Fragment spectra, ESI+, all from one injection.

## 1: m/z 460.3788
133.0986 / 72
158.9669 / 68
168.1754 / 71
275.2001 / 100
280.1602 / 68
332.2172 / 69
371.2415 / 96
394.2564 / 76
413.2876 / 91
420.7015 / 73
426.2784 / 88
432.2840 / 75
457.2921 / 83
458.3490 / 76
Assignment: Best ion formula, uncertain: C29H50NO3+. Retention time: 499 s.

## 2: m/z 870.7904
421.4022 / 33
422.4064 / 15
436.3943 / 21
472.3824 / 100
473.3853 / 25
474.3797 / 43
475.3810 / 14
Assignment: Best ion formula, uncertain: C56H104NO5+. Retention time: 507 s.
Annotated peaks: 421.4022 C28H53O2+ | 436.3943 C31H50N+ | 472.3824 C30H50NO3+

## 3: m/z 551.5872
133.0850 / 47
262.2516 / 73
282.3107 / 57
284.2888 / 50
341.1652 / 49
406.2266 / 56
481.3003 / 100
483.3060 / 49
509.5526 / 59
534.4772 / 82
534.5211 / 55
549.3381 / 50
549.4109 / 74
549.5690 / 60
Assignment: Best ion formula, uncertain: C36H75N2O+. Another ion of the same compound would help confirm this. Retention time: 717 s.

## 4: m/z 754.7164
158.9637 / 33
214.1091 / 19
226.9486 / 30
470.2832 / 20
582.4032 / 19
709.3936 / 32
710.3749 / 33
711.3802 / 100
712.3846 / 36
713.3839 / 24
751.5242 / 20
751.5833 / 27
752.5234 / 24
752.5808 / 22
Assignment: Best ion formula, uncertain: C50H92NO3+. This scan alone may not settle the call. Much of the strong signal is not assigned to this ion. Retention time: 718 s.

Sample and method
Organism or sample type: Cyanobacteria
MS platform: maXis
Preparation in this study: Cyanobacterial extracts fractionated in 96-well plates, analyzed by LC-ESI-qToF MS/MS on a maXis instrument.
Method: LC-ESI-qToF MS/MS, maXis
Dataset: Cyanobacteria
